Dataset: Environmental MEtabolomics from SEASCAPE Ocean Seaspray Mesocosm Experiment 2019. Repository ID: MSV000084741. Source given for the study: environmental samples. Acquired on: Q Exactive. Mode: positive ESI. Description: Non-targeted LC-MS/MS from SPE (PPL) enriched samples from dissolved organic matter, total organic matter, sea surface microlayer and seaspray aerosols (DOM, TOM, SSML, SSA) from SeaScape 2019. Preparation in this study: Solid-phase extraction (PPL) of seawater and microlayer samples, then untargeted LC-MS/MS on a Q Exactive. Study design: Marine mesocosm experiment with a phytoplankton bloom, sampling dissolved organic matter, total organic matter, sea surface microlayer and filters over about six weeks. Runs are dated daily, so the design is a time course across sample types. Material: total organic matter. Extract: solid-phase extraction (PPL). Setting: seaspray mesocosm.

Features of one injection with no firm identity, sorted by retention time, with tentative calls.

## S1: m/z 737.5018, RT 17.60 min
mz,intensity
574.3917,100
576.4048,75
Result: Tentative composition C36H74NaO13+. This ion alone may not settle the call.

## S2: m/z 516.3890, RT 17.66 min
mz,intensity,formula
86.0963,4,
104.1068,100,C5H14NO+
105.1100,6,
132.1019,29,C6H14NO2+
178.1074,10,C7H16NO4+
252.1441,2,
516.3893,23,C28H54NO7+ (precursor)
Result: Tentatively LDGCC 18:1, CCCCCCCCC=CCCCCCCCC(=O)OCC(O)COC(OCC[N+](C)(C)C)C(=O)[O-] or a related isomer (C28H53NO7, [M+H]+).
Candidates for C28H53NO7 [M+H]+, with the chance of each: LDGCC 18:1, CCCCCCCCC=CCCCCCCCC(=O)OCC(O)COC(OCC[N+](C)(C)C)C(=O)[O-], p=0.63 | other, p=0.37

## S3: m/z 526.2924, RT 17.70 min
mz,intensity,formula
71.0728,7,
79.0542,3,
81.0698,4,
83.0496,2,
86.0962,100,C5H12N+
91.0539,7,C7H7+
93.0700,4,
95.0856,4,C7H11+
105.0701,5,C8H9+
107.0858,4,
117.0699,4,
119.0850,8,C9H11+
124.9997,39,C2H6O4P+
133.1013,5,C10H13+
143.0109,3,
163.0154,44,C5H8O4P+
181.0259,26,C5H10O5P+
184.0732,19,C5H15NO4P+
203.1793,3,
235.0366,7,C8H12O6P+
467.2661,4,
Result: Tentative composition C27H45NO7P+.

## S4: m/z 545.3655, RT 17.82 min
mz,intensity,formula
503.2602,9,
503.3194,100,C24H48NaO9+
504.3226,36,
Result: Likely formula C27H54O9 ([M+Na]+, ion C27H54NaO9+). This ion alone may not settle the call.

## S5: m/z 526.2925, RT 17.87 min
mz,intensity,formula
67.0540,3,
71.0727,8,
79.0540,4,C6H7+
81.0698,4,
86.0962,100,C5H12N+
87.0996,4,
91.0539,7,C7H7+
93.0696,5,C7H9+
95.0854,4,C7H11+
98.9839,3,
105.0697,6,C8H9+
107.0853,3,
119.0853,7,C9H11+
124.9997,47,C2H6O4P+
131.0853,3,
133.1009,4,
145.1015,2,
147.1168,2,
157.1015,2,
163.0154,39,C5H8O4P+
181.0260,41,C5H10O5P+
184.0732,20,C5H15NO4P+
203.1791,2,
235.0362,6,C8H12O6P+
467.2561,2,
Result: Tentative composition C27H45NO7P+. Class: Glycerophospholipids.

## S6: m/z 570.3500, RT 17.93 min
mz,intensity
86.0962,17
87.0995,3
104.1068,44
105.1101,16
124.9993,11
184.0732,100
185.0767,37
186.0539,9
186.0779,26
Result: Low-mass fragments fit 104.1068 C5H14NO+, 86.0962 C5H12N+. Commonly read as 104.1068 (choline), though other structures fit.

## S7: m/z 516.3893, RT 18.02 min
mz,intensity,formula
86.0963,4,C5H12N+
104.1069,100,C5H14NO+
132.1020,28,C6H14NO2+
516.3896,29,C28H54NO7+ (precursor)
Result: Tentative composition C28H54NO7+.

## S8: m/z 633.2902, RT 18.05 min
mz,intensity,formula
69.0694,6,C5H9+
104.1063,5,
149.0233,100,C8H5O3+
189.0545,28,C11H9O3+
207.0653,34,C11H11O4+
217.0856,22,C13H13O3+
235.0964,11,C13H15O4+
253.1055,8,
275.1256,8,
283.0794,6,
293.1384,11,C16H21O5+
351.1798,11,C19H27O6+
355.0822,6,
373.0888,15,
383.1130,11,C21H19O7+
391.1725,15,
401.1220,13,C21H21O8+
441.1572,8,
489.1756,14,C25H29O10+
517.1797,5,
Result: Tentative composition C33H45O12+.

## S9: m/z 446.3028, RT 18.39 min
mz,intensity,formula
109.0049,4,
126.0315,7,C2H9NO3P+
137.0000,4,C3H6O4P+
164.0473,11,C5H11NO3P+
165.0313,12,C5H10O4P+
182.0578,100,C5H13NO4P+
183.0613,4,
Result: Tentative composition C23H45NO5P+.

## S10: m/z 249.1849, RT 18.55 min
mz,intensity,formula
57.0697,3,
137.0597,7,C8H9O2+
193.1224,86,C12H17O2+ from *c1cc(C(C)=O)cc(C(C)(C)C)c1O
249.1850,100,C16H25O2+ (precursor)
Result: Likely 3',5'-Bis(tert-butyl)-4'-hydroxyacetophenone, CC(=O)c1cc(C(C)(C)C)c(O)c(C(C)(C)C)c1 (C16H24O2, [M+H]+).
Candidates for C16H24O2 [M+H]+, with the chance of each: 3',5'-Bis(tert-butyl)-4'-hydroxyacetophenone, CC(=O)c1cc(C(C)(C)C)c(O)c(C(C)(C)C)c1, p=0.85 | 1-(3,5-dibutyl-4-hydroxyphenyl)ethanone, CCCCc1cc(C(C)=O)cc(CCCC)c1O, p=0.04 | other, p=0.11

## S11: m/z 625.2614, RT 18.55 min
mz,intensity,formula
69.0696,3,
139.0726,4,
149.0233,15,C8H5O3+
167.0348,3,
171.0058,2,
207.0654,3,
217.0853,6,C13H13O3+
235.0984,3,
253.1070,8,C13H17O5+
257.0803,3,
305.0989,8,C14H18NaO6+
321.1697,18,C18H25O5+
322.1714,4,
351.1791,7,C19H27O6+
373.1609,9,C19H26NaO6+
423.1041,5,C21H20NaO8+
509.0836,6,
509.1181,10,
509.1937,100,
510.1216,3,
510.1970,26,
511.1832,5,
539.1236,3,
539.2057,24,
540.2099,7,
Result: Tentative composition C32H42NaO11+. A better scan would help confirm this.

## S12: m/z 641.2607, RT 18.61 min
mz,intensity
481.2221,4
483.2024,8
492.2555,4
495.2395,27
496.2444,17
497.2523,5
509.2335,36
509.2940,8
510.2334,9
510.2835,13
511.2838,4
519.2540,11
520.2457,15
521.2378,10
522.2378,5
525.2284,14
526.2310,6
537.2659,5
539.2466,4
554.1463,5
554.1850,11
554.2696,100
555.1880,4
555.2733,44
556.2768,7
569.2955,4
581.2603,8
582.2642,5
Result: Tentative composition C35H37N4O8+. A better scan would help confirm this.

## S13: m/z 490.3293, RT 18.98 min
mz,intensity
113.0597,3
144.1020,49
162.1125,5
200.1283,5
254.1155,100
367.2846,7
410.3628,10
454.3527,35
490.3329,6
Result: Losses from the precursor: HCl to 454.3527, HPO3 to 410.3628. Low-mass fragments fit 162.1125 C7H16NO3+, 144.1020 C7H14NO2+.

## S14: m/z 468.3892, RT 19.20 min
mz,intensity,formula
57.0697,4,
59.0490,4,
71.0854,8,C5H11+
85.1010,10,C6H13+
87.0439,2,
89.0595,100,
107.0700,11,C4H11O3+
117.0544,48,C5H9O3+
130.0861,3,
133.0858,78,
149.0233,3,
151.0962,4,
177.1121,14,
195.1223,4,C8H19O5+
239.1485,5,C10H23O6+
283.1749,9,C12H27O7+
Result: Likely formula C24H50O7 ([M+NH4]+, ion C24H54NO7+).
Candidates for C24H50O7 [M+NH4]+, with the chance of each: Hexaethylene glycol monododecyl ether, CCCCCCCCCCCCOCCOCCOCCOCCOCCOCCO, p=0.38 | CCCCCCCCCCC(C)OCCOCCOCCOCCOCCOCCO (in silico), p=0.05 | other, p=0.57

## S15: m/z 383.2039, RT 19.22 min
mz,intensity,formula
149.0233,3,C8H5O3+
181.0832,1,
207.0627,4,C9H12NaO4+
211.0585,2,C8H12NaO5+
225.0738,2,C9H14NaO5+
253.0681,1,
267.1204,18,C12H20NaO5+
268.1239,2,
271.0787,2,C10H16NaO7+
281.1360,15,C13H22NaO5+
282.1405,2,
285.1313,1,
309.1295,1,
327.1415,35,C14H24NaO7+
328.1447,5,
383.2041,100,C18H32NaO7+ (precursor)
Result: Likely Tributyl citrate, CCCCOC(=O)CC(O)(CC(=O)OCCCC)C(=O)OCCCC (C18H32O7, [M+Na]+). Class: Carboxylic acids and derivatives.
Candidates for C18H32O7 [M+Na]+, with the chance of each: Tributyl citrate, CCCCOC(=O)CC(O)(CC(=O)OCCCC)C(=O)OCCCC, p=0.86 | tris(2-methylpropyl) 2-hydroxypropane-1,2,3-tricarboxylate, CC(C)COC(=O)CC(O)(CC(=O)OCC(C)C)C(=O)OCC(C)C, p=0.06 | other, p=0.08
